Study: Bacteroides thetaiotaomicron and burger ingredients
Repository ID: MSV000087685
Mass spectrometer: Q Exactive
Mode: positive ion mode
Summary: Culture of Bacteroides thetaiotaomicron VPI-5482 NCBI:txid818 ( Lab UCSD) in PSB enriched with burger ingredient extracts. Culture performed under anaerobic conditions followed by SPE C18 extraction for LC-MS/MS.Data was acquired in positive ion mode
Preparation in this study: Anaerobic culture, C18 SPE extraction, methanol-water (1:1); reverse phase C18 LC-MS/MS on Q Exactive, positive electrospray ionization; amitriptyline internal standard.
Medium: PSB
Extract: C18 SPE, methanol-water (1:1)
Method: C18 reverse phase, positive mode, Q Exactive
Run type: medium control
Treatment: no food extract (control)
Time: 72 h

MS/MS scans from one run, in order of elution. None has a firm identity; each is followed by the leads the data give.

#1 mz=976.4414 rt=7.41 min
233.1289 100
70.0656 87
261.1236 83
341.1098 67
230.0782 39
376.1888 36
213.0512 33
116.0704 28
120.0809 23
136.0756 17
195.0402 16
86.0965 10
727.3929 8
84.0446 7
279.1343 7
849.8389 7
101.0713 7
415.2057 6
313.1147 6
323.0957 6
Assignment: Ion formula probably C47H62N9O14+. Likely class: Polypeptides. Estimated probability 0.72.
Fragment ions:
323.0957: C8H15N6O8+
261.1236: C14H17N2O3+
233.1289: C13H17N2O2+
195.0402: C8H7N2O4+
136.0756: C8H10NO+
120.0809: C8H10N+
116.0704: C5H10NO2+
101.0713: C4H9N2O+
86.0965: C5H12N+
84.0446: C4H6NO+
70.0656: C4H8N+

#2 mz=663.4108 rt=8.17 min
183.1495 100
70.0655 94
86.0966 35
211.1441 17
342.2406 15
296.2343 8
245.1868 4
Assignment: Ranked ion formulas (unconfirmed): C29H65N2O10P2+ (score 0.14, explains 100%). Fragments with one fitting formula: 86.0966 C5H12N+, 70.0655 C4H8N+.

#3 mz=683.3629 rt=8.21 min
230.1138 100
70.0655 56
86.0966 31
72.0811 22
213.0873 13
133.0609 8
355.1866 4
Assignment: Ion formula probably C31H51N6O11+. Estimated probability 0.88.
Fragment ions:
230.1138: C9H16N3O4+
213.0873: C9H13N2O4+
133.0609: C4H9N2O3+
86.0966: C5H12N+
72.0811: C4H10N+
70.0655: C4H8N+

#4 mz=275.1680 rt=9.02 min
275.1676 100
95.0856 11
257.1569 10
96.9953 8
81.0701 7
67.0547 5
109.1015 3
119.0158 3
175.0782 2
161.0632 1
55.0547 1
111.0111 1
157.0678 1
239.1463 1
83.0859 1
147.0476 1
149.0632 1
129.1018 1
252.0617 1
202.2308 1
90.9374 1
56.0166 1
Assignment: C14H27O3S+; most likely C14H26O3S as [M+H]+. No structure assigned. Estimated probability 0.74.
Fragment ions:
275.1676: C14H27O3S+ (precursor)
257.1569: C14H25O2S+ loss of H2O
239.1463: C14H23OS+ loss of 2 H2O
175.0782: C8H15O2S+
161.0632: C7H13O2S+
157.0678: C8H13OS+
149.0632: C6H13O2S+
147.0476: C6H11O2S+
119.0158: C4H7O2S+
111.0111: C2H7O3S+
109.1015: C8H13+
96.9953: CH5O3S+
95.0856: C7H11+
83.0859: C6H11+
81.0701: C6H9+
67.0547: C5H7+
55.0547: C4H7+

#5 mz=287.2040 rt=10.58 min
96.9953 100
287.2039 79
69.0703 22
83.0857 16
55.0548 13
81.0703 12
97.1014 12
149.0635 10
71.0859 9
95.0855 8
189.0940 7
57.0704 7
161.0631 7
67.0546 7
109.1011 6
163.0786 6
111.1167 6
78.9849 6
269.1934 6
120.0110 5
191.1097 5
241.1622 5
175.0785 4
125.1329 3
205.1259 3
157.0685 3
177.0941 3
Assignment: Fragments with one fitting formula: 111.1167 C8H15+, 109.1011 C8H13+, 97.1014 C7H13+, 95.0855 C7H11+, 83.0857 C6H11+, 81.0703 C6H9+, 71.0859 C5H11+, 69.0703 C5H9+, 67.0546 C5H7+, 57.0704 C4H9+, 55.0548 C4H7+.

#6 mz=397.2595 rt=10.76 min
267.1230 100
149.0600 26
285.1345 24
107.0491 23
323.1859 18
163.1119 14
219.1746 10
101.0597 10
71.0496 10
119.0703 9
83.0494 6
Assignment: [M+H]+ of C22H36O6, probably CC(C)(C)c1cc(CCC(=O)OCC(CO)(CO)CO)cc(C(C)(C)C)c1O. Estimated probability 0.71.
Chance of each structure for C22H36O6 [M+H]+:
CC(C)(C)c1cc(CCC(=O)OCC(CO)(CO)CO)cc(C(C)(C)C)c1O 0.71
CC(C)(C)c1cc(CCC(=O)C(O)C(CO)(CO)CO)cc(C(C)(C)C)c1O 0.03
other 0.26
Fragment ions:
323.1859: C18H27O5+ loss of C4H10O
285.1345: C14H21O6+
267.1230: C14H19O5+
219.1746: C15H23O+ (*Cc1cc(C(C)(C)C)c(O)c(C(C)(C)C)c1)
163.1119: C11H15O+
149.0600: C9H9O2+
119.0703: C5H11O3+ (*CC(CO)(CO)CO)
107.0491: C7H7O+ hydroxybenzyl
101.0597: C5H9O2+
83.0494: C5H7O+
71.0496: C4H7O+

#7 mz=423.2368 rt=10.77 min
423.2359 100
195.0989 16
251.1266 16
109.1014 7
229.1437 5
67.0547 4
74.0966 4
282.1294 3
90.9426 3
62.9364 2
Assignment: Ion formula probably C21H36NaO7+.
Fragment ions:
423.2359: C21H36NaO7+ (precursor)
251.1266: C12H20NaO4+
229.1437: C12H21O4+
195.0989: C9H16NaO3+
109.1014: C8H13+
67.0547: C5H7+

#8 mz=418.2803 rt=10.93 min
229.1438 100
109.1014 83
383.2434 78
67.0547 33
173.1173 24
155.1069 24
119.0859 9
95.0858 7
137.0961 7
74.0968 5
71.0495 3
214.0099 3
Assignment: Ion formula probably C21H40NO7+.
Fragment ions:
383.2434: C21H35O6+ loss of H2O + NH3
229.1438: C12H21O4+
173.1173: C9H17O3+
155.1069: C9H15O2+
137.0961: C9H13O+
119.0859: C9H11+
109.1014: C8H13+
95.0858: C7H11+
67.0547: C5H7+
